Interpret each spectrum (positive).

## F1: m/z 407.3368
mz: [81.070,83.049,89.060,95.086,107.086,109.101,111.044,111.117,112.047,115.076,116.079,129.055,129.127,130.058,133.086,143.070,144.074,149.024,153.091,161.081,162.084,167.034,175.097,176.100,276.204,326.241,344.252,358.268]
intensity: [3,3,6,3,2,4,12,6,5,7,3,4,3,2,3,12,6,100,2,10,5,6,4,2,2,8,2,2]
Ion formula probably C22H47O6+. This scan alone may not settle the call. Eluted at 660 s.

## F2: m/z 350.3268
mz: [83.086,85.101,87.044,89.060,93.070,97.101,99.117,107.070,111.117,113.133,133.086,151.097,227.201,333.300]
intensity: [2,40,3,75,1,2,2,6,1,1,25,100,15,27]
ann: [null,"C6H13+",null,null,null,null,null,"C4H11O3+",null,null,null,"C6H15O4+ loss of C13H29N",null,"C19H41O4+ loss of NH3"]
[M+NH4]+ of C19H40O4; a weak lead is 2-[2-(2-tridecoxyethoxy)ethoxy]ethanol, CCCCCCCCCCCCCOCCOCCOCCO or something close to it. Class: Organooxygen compounds. Eluted at 659 s.
Candidates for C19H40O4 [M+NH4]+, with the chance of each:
2-[2-(2-tridecoxyethoxy)ethoxy]ethanol, CCCCCCCCCCCCCOCCOCCOCCO (57%)
not listed (43%)

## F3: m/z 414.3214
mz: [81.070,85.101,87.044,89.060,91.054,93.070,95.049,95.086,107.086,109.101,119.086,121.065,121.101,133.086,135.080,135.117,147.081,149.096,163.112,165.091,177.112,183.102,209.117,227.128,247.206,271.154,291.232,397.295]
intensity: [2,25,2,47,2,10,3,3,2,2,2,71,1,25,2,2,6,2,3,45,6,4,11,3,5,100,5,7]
ann: [null,"C6H13+",null,null,null,"C7H9+",null,null,null,null,null,"C8H9O+",null,null,null,null,"C10H11O+",null,null,"C10H13O2+",null,"C10H15O3+","C12H17O3+",null,null,"C14H23O5+ loss of C9H21N",null,"C23H41O5+ loss of NH3"]
Ion C23H44NO5+, likely [M+NH4]+ of C23H40O5; structure open. Eluted at 646 s.
Candidates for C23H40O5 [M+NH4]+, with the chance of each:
CCCCCCC(C)(C)c1ccc(OCCOCCOCCOCCO)cc1 (30%)
not listed (70%)

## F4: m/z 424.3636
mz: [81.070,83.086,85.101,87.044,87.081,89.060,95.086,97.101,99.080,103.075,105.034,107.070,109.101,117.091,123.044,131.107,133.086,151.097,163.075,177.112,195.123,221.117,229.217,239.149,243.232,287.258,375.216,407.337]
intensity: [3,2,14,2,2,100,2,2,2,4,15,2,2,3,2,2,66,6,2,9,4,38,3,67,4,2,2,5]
ann: [null,null,"C6H13+",null,null,null,null,null,null,"C5H11O2+","C7H5O+",null,null,null,null,null,null,"C6H15O4+",null,null,null,null,null,"C10H23O6+ loss of C12H27N",null,null,null,"C22H47O6+ loss of NH3"]
Likely Laureth-5, CCCCCCCCCCCCOCCOCCOCCOCCOCCO or a close isomer (C22H46O6, [M+NH4]+). Class: Organooxygen compounds. Eluted at 653 s.
Candidates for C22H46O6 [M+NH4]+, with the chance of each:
Laureth-5, CCCCCCCCCCCCOCCOCCOCCOCCOCCO (47%)
CCCCCCCCCCC(C)OCCOCCOCCOCCOCCO (17%)
CCCCCCCCCC(CC)OCCOCCOCCOCCOCCO (9%)
CCCCCCCC(CCCC)OCCOCCOCCOCCOCCO (4%)
not listed (23%)

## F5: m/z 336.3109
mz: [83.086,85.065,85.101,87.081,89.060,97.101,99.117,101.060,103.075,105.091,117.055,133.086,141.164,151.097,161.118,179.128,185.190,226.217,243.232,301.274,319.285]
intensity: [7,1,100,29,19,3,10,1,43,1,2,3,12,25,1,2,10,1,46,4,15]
ann: ["C6H11+",null,"C6H13+","C5H11O+",null,null,"C7H15+",null,"C5H11O2+",null,null,null,"C10H21+ loss of C8H21NO4","C6H15O4+ loss of C12H27N",null,null,null,null,"C15H31O2+ loss of C3H11NO2","C18H37O3+ loss of H2O + NH3","C18H39O4+ loss of NH3"]
[M+NH4]+ of C18H38O4; a weak lead is Triethylene Glycol Monododecyl Ether, CCCCCCCCCCCCOCCOCCOCCO or something close to it. Class: Organooxygen compounds. Eluted at 657 s.

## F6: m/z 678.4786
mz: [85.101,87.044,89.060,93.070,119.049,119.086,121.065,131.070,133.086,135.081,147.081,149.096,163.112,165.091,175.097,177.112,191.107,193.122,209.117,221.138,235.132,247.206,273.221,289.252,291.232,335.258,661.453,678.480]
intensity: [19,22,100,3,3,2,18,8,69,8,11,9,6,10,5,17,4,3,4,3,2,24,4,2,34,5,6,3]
ann: ["C6H13+","C4H7O2+","C4H9O2+",null,null,null,"C8H9O+","C6H11O3+","C6H13O3+","C9H11O+","C10H11O+","C10H13O+","C11H15O+","C10H13O2+","C8H15O4+","C8H17O4+",null,null,null,null,null,"C17H27O+",null,null,"C19H31O2+","C21H35O3+","C35H65O11+ loss of NH3","C35H68NO11+ (precursor)"]
[M+NH4]+ of C35H64O11; a weak lead is CCCCCCCCCc1ccc(OCCOCCOCCOCCOCCOCCOCCOCCOCCOCCO)cc1 or something close to it. Class: Phenol ethers. Eluted at 643 s.
Candidates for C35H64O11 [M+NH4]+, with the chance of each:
CCCCCCCCCc1ccc(OCCOCCOCCOCCOCCOCCOCCOCCOCCOCCO)cc1 (18%)
CCCCCCC(C)(C)c1ccc(OCCOCCOCCOCCOCCOCCOCCOCCOCCOCCO)cc1 (14%)
CC(C)CC(C)CC(C)c1ccc(OCCOCCOCCOCCOCCOCCOCCOCCOCCOCCO)cc1 (6%)
not listed (62%)

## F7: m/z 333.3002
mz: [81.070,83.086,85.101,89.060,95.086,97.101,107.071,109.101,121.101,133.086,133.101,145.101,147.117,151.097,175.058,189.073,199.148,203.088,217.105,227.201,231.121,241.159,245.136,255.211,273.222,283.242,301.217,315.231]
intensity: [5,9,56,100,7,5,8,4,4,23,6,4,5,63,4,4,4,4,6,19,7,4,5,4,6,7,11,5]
ann: ["C6H9+","C6H11+","C6H13+",null,"C7H11+","C7H13+","C4H11O3+",null,"C9H13+",null,"C10H13+",null,"C11H15+ loss of C8H26O4","C6H15O4+ loss of C13H26",null,null,null,null,null,null,null,null,null,null,null,null,null,null]
[M+H]+ of C19H40O4; a weak lead is 2-[2-(2-tridecoxyethoxy)ethoxy]ethanol, CCCCCCCCCCCCCOCCOCCOCCO or something close to it. Class: Organooxygen compounds. Eluted at 659 s.
Candidates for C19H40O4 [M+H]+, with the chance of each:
2-[2-(2-tridecoxyethoxy)ethoxy]ethanol, CCCCCCCCCCCCCOCCOCCOCCO (18%)
not listed (82%)

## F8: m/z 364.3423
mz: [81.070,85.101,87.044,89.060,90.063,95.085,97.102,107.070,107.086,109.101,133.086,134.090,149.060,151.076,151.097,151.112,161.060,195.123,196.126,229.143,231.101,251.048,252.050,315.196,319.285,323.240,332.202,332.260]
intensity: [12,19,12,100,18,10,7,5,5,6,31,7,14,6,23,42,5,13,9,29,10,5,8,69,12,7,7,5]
ann: ["C6H9+","C6H13+","C4H7O2+",null,null,"C7H11+","C7H13+","C4H11O3+","C8H11+","C8H13+",null,null,null,null,"C6H15O4+","C10H15O+",null,null,null,null,null,null,null,null,"C18H39O4+ loss of C2H7N",null,null,null]
Ion C20H46NO4+, likely [M+NH4]+ of C20H42O4; structure open. Class: Organooxygen compounds. Eluted at 660 s.
Candidates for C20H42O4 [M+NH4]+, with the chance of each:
2-[2-(2-tetradecoxyethoxy)ethoxy]ethanol, CCCCCCCCCCCCCCOCCOCCOCCO (27%)
not listed (73%)

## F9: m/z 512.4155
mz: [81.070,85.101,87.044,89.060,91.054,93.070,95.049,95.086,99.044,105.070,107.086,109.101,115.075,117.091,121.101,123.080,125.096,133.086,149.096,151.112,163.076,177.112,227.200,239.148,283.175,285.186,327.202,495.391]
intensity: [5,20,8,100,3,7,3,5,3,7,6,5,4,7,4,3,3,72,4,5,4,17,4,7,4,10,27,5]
ann: ["C6H9+","C6H13+","C4H7O2+","C4H9O2+",null,"C7H9+",null,"C7H11+",null,"C8H9+","C8H11+","C8H13+",null,"C6H13O2+",null,null,null,"C6H13O3+","C10H13O+","C10H15O+",null,"C8H17O4+",null,"C10H23O6+",null,null,"C14H31O8+ loss of C12H27N","C26H55O8+ loss of NH3"]
[M+NH4]+ of C26H54O8; a weak lead is Dodecylheptaglycol, CCCCCCCCCCCCOCCOCCOCCOCCOCCOCCOCCO or something close to it. Class: Organooxygen compounds. Eluted at 655 s.
Candidates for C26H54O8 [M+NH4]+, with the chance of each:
Dodecylheptaglycol, CCCCCCCCCCCCOCCOCCOCCOCCOCCOCCOCCO (66%)
not listed (34%)

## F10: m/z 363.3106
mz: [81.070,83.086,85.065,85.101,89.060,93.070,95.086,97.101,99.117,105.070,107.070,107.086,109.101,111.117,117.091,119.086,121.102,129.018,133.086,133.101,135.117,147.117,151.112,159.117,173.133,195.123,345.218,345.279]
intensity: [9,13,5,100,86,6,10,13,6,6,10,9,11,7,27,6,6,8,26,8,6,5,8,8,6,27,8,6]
ann: ["C6H9+","C6H11+","C5H9O+","C6H13+",null,"C7H9+","C7H11+","C7H13+","C7H15+","C8H9+","C4H11O3+","C8H11+","C8H13+","C8H15+","C6H13O2+","C9H11+","C9H13+",null,null,"C10H13+","C10H15+","C11H15+","C10H15O+","C12H15+","C13H17+ loss of C7H26O5","C8H19O5+ loss of C12H24",null,null]
[M+H]+ of C20H42O5; a weak lead is 3,6,9,12-Tetraoxatetracosan-1-ol, CCCCCCCCCCCCOCCOCCOCCOCCO or something close to it. Class: Organooxygen compounds. Eluted at 657 s.
Candidates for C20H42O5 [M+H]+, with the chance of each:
3,6,9,12-Tetraoxatetracosan-1-ol, CCCCCCCCCCCCOCCOCCOCCOCCO (29%)
2-[2-[2-[2-(3-methylundecoxy)ethoxy]ethoxy]ethoxy]ethanol, CCCCCCCCC(C)CCOCCOCCOCCOCCO (3%)
not listed (68%)

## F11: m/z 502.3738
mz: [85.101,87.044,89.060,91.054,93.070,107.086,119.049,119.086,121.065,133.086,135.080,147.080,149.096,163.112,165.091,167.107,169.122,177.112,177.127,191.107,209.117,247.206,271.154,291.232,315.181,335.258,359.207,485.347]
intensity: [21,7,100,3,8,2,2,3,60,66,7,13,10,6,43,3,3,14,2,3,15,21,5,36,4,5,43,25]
ann: ["C6H13+","C4H7O2+",null,null,"C7H9+",null,null,null,"C8H9O+",null,"C9H11O+","C10H11O+","C10H13O+","C11H15O+","C10H13O2+",null,null,null,null,null,"C12H17O3+","C17H27O+","C14H23O5+",null,null,null,"C18H31O7+ loss of C9H21N","C27H49O7+ loss of NH3"]
[M+NH4]+ of C27H48O7; a weak lead is CCCCCCCCCc1ccc(OCCOCCOCCOCCOCCOCCO)cc1 or something close to it. Class: Benzene and substituted derivatives. Eluted at 648 s.
Candidates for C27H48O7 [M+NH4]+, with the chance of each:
CCCCCCC(C)(C)c1ccc(OCCOCCOCCOCCOCCOCCO)cc1 (21%)
CCCCCCCCCc1ccc(OCCOCCOCCOCCOCCOCCO)cc1 (14%)
not listed (65%)

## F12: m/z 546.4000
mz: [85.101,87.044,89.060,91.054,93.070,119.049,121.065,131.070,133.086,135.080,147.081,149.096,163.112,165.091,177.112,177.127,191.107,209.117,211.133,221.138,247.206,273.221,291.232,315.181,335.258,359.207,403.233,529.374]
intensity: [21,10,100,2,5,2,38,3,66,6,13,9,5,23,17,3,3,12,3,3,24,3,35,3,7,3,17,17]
ann: ["C6H13+","C4H7O2+",null,null,"C7H9+",null,"C8H9O+",null,null,"C9H11O+","C10H11O+","C10H13O+","C11H15O+","C10H13O2+",null,null,null,"C12H17O3+",null,null,"C17H27O+",null,"C19H31O2+",null,null,null,"C20H35O8+ loss of C9H21N","C29H53O8+ loss of NH3"]
[M+NH4]+ of C29H52O8; a weak lead is CCCCCCCCCc1ccc(OCCOCCOCCOCCOCCOCCOCCO)cc1 or something close to it. Class: Benzene and substituted derivatives. Eluted at 647 s.
Candidates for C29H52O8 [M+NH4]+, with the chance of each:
CCCCCCCCCc1ccc(OCCOCCOCCOCCOCCOCCOCCO)cc1 (22%)
CCCCCCC(C)(C)c1ccc(OCCOCCOCCOCCOCCOCCOCCO)cc1 (18%)
not listed (60%)

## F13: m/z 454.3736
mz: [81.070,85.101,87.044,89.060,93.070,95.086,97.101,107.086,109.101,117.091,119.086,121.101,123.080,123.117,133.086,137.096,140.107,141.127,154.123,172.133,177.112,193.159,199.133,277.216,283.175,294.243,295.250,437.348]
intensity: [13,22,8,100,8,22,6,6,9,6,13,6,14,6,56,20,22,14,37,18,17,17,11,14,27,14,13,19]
ann: ["C6H9+","C6H13+","C4H7O2+","C4H9O2+","C7H9+","C7H11+","C7H13+","C8H11+","C8H13+","C6H13O2+","C9H11+","C9H13+","C8H11O+","C9H15+","C6H13O3+","C9H13O+",null,"C9H17O+","C9H16NO+","C9H18NO2+","C8H17O4+","C13H21O+","C11H19O3+",null,"C12H27O7+ loss of C11H25N",null,null,"C23H49O7+ loss of NH3"]
Ion formula C23H52NO7+; adduct and structure open. This scan alone may not settle the call. Eluted at 644 s.

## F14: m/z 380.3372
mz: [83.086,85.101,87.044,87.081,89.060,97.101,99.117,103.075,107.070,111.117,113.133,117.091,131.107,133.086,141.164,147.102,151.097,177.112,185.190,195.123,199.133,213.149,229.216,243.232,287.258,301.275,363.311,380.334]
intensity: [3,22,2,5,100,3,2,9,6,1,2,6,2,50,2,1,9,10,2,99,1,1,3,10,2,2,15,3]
ann: [null,"C6H13+",null,"C5H11O+",null,null,null,"C5H11O2+","C4H11O3+",null,null,"C6H13O2+",null,null,null,null,"C6H15O4+",null,null,"C8H19O5+ loss of C12H27N",null,null,null,null,null,null,"C20H43O5+ loss of NH3","C20H46NO5+ (precursor)"]
Likely 3,6,9,12-Tetraoxatetracosan-1-ol, CCCCCCCCCCCCOCCOCCOCCOCCO or a close isomer (C20H42O5, [M+NH4]+). Class: Organooxygen compounds. Eluted at 655 s.
Candidates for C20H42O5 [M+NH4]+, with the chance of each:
3,6,9,12-Tetraoxatetracosan-1-ol, CCCCCCCCCCCCOCCOCCOCCOCCO (82%)
2-[2-[2-[2-(3-methylundecoxy)ethoxy]ethoxy]ethoxy]ethanol, CCCCCCCCC(C)CCOCCOCCOCCOCCO (6%)
not listed (12%)

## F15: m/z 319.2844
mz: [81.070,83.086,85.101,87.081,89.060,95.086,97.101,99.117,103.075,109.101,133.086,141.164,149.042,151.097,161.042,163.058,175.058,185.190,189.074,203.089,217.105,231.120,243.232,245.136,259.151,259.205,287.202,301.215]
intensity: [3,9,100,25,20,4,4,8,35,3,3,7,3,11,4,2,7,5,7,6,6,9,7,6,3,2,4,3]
ann: [null,"C6H11+","C6H13+","C5H11O+",null,"C7H11+","C7H13+","C7H15+","C5H11O2+",null,null,"C10H21+ loss of C8H18O4",null,"C6H15O4+ loss of C12H24",null,null,null,"C12H25O+ loss of C6H14O3",null,null,null,null,"C15H31O2+ loss of C3H8O2",null,null,null,null,null]
[M+H]+ of C18H38O4; a weak lead is Triethylene Glycol Monododecyl Ether, CCCCCCCCCCCCOCCOCCOCCO or something close to it. Class: Organooxygen compounds. Eluted at 657 s.

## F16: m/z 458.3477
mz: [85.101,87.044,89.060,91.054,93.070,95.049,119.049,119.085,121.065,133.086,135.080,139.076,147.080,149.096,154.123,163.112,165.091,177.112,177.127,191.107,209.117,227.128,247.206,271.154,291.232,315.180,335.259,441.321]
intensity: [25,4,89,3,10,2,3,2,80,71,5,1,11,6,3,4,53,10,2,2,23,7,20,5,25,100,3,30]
ann: ["C6H13+","C4H7O2+",null,null,"C7H9+",null,null,null,"C8H9O+",null,"C9H11O+",null,"C10H11O+","C10H13O+",null,null,"C10H13O2+",null,null,null,"C12H17O3+","C12H19O4+","C17H27O+","C14H23O5+ loss of C11H25NO",null,"C16H27O6+ loss of C9H21N",null,"C25H45O6+ loss of NH3"]
[M+NH4]+ of C25H44O6; a weak lead is CCCCCCCCCc1ccc(OCCOCCOCCOCCOCCO)cc1 or something close to it. Class: Benzene and substituted derivatives. Eluted at 648 s.
Candidates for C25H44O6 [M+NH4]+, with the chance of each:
CCCCCCC(C)(C)c1ccc(OCCOCCOCCOCCOCCO)cc1 (28%)
CCCCCCCCCc1ccc(OCCOCCOCCOCCOCCO)cc1 (14%)
not listed (58%)

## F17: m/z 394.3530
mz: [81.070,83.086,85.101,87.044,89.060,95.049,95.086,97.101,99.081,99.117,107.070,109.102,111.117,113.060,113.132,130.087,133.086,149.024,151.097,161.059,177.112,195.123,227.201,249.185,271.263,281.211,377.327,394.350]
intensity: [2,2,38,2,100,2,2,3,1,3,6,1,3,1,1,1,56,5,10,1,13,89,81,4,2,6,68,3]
ann: [null,null,"C6H13+",null,null,null,null,null,null,null,"C4H11O3+",null,null,null,null,null,null,null,"C6H15O4+",null,null,"C8H19O5+ loss of C13H29N",null,null,null,null,"C21H45O5+ loss of NH3","C21H48NO5+ (precursor)"]
Ion C21H48NO5+, likely [M+NH4]+ of C21H44O5; structure open. Class: Organooxygen compounds. Eluted at 658 s.
Candidates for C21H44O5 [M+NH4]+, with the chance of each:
2-[2-[2-(2-tridecoxyethoxy)ethoxy]ethoxy]ethanol, CCCCCCCCCCCCCOCCOCCOCCOCCO (13%)
2-[2-[2-(2-tridecan-7-yloxyethoxy)ethoxy]ethoxy]ethanol, CCCCCCC(CCCCCC)OCCOCCOCCOCCO (6%)
CCCCCCCCCCCC(C)OCCOCCOCCOCCO (in silico) (4%)
not listed (77%)

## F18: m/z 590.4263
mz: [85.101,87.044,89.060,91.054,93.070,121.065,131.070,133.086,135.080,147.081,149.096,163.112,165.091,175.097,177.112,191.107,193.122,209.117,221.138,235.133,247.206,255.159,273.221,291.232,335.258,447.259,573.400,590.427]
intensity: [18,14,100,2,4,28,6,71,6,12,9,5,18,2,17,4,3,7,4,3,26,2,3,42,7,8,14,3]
ann: ["C6H13+","C4H7O2+",null,null,null,"C8H9O+","C6H11O3+",null,"C9H11O+","C10H11O+","C10H13O+","C11H15O+","C10H13O2+",null,null,null,null,"C12H17O3+",null,null,"C17H27O+",null,null,"C19H31O2+",null,"C22H39O9+ loss of C9H21N","C31H57O9+ loss of NH3","C31H60NO9+ (precursor)"]
[M+NH4]+ of C31H56O9; a weak lead is CCCCCCCCCc1ccc(OCCOCCOCCOCCOCCOCCOCCOCCO)cc1 or something close to it. Class: Phenol ethers. Eluted at 645 s.
Candidates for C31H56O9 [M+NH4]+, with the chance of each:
CCCCCCCCCc1ccc(OCCOCCOCCOCCOCCOCCOCCOCCO)cc1 (30%)
CCCCCCC(C)(C)c1ccc(OCCOCCOCCOCCOCCOCCOCCOCCO)cc1 (20%)
not listed (50%)

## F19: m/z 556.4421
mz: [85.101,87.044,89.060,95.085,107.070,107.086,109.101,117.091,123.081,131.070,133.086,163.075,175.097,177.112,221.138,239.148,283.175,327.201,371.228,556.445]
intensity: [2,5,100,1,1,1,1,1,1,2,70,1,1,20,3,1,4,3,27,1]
ann: [null,"C4H7O2+","C4H9O2+",null,null,null,null,null,null,null,"C6H13O3+",null,null,"C8H17O4+",null,null,null,null,"C16H35O9+ loss of C12H27N","C28H62NO9+ (precursor)"]
Likely Octaethylene glycol monododecyl ether, CCCCCCCCCCCCOCCOCCOCCOCCOCCOCCOCCOCCO or a close isomer (C28H58O9, [M+NH4]+). Class: Organooxygen compounds. Eluted at 652 s.
Candidates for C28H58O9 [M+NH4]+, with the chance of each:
Octaethylene glycol monododecyl ether, CCCCCCCCCCCCOCCOCCOCCOCCOCCOCCOCCOCCO (74%)
not listed (26%)

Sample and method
Source given for the study: environmental samples
Acquired on: Q Exactive
Study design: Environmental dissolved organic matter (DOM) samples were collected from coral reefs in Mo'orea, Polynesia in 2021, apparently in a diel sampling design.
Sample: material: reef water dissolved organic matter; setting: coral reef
Study: Moorea2021 Diel PearlJam Recharge
Repository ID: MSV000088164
